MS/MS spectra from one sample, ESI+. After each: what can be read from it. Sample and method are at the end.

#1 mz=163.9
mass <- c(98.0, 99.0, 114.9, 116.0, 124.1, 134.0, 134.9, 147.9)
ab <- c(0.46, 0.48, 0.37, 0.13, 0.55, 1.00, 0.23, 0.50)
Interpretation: Likely inorganic or metal-containing ion. (p = 0.65). Retention time: 4.1 min.

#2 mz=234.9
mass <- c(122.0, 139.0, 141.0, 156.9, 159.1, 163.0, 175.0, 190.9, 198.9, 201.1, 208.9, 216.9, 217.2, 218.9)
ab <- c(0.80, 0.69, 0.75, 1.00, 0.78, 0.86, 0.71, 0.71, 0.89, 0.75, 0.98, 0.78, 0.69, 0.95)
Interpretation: Likely inorganic or metal-containing ion. (p = 0.65). Retention time: 4.1 min.

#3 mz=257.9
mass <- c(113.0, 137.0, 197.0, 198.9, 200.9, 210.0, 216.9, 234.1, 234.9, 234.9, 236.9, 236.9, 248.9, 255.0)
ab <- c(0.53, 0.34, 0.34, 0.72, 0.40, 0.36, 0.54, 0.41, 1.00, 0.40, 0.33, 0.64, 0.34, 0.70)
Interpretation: Likely inorganic or metal-containing ion. (p = 0.65). Retention time: 4.4 min.

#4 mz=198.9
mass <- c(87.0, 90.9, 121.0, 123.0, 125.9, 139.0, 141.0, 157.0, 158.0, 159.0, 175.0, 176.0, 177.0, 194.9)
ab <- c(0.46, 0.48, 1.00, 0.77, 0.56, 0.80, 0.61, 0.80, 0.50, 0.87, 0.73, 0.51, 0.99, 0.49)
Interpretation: Likely inorganic or metal-containing ion. (p = 0.65). Retention time: 4.6 min.

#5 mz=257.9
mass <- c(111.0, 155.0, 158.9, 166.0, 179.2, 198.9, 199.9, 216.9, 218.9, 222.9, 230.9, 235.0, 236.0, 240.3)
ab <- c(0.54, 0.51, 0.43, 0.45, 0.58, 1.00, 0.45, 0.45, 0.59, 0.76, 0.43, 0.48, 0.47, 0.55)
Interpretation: Likely inorganic or metal-containing ion. (p = 0.65). Retention time: 5.1 min.

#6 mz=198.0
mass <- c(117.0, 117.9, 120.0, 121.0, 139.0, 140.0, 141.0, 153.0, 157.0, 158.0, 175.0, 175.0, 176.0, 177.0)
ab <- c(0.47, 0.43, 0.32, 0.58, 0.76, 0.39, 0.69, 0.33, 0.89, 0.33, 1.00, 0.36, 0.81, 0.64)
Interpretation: Likely inorganic or metal-containing ion. (p = 0.65). Retention time: 5.3 min.

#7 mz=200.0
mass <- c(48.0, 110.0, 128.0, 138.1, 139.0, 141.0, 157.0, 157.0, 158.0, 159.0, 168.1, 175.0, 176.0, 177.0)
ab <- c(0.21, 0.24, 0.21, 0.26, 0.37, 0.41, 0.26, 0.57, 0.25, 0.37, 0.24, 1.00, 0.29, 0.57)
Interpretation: Likely inorganic or metal-containing ion. (p = 0.65). Retention time: 5.4 min.

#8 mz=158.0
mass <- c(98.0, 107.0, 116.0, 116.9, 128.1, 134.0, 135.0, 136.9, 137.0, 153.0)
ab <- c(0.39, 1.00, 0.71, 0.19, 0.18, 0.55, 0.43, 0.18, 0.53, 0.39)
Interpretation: Likely inorganic or metal-containing ion. (p = 0.65). Retention time: 5.5 min.

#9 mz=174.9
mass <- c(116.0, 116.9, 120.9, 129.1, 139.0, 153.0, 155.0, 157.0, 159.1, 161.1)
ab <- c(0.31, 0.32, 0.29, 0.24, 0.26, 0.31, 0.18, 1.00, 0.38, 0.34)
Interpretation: Likely inorganic or metal-containing ion. (p = 0.65). Retention time: 5.6 min.

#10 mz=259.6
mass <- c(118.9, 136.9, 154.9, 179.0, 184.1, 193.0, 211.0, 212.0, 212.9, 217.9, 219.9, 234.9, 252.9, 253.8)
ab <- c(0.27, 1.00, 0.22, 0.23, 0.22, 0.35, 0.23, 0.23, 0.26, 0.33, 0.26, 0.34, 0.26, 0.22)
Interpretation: Likely inorganic or metal-containing ion. (p = 0.65). Retention time: 6.4 min.

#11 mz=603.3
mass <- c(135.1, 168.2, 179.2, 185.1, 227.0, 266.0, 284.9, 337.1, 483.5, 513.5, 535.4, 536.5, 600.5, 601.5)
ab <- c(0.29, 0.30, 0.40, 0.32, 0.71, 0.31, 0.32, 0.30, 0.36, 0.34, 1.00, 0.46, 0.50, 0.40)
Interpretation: Ion formula probably C34H44NaO8+. Retention time: 11.1 min.

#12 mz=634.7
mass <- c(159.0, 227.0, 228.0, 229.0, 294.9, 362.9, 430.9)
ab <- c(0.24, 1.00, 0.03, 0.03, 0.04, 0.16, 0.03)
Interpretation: Likely inorganic or metal-containing ion. (p = 0.65). Retention time: 13.2 min.

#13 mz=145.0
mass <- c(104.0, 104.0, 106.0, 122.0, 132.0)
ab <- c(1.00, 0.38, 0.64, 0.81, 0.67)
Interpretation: Likely inorganic or metal-containing ion. (p = 0.65). Retention time: 13.2 min.

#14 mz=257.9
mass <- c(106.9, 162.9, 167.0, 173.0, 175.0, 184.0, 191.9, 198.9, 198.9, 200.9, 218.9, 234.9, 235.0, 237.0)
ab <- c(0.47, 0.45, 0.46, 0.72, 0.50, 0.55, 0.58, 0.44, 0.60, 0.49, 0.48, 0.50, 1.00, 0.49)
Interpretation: Likely inorganic or metal-containing ion. (p = 0.65). Retention time: 13.5 min.

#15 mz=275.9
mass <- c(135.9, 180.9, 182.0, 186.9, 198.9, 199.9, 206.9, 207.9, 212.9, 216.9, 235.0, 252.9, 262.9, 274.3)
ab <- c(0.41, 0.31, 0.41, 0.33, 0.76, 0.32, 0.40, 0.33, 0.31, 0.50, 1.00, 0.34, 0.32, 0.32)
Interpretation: Likely inorganic or metal-containing ion. (p = 0.65). Retention time: 13.5 min.

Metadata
Source given for the study: Bryozoans and Tunicates
Acquired on: maXis
Preparation in this study: Extracted with ethyl acetate and methanol; UPLC-MS/MS on a Bruker maXis qTOF.
Study design: Benthic interaction samples (mostly bryozoans and tunicates) were collected from ARMS plates in Moorea.
Run details: extract: ethyl acetate and methanol; method: UPLC-MS/MS qTOF maXis; setting: ARMS plates, Moorea, Pacific Ocean
Study: Moorea Interactions 2014 UPLC-MS/MS qTOF Maxis
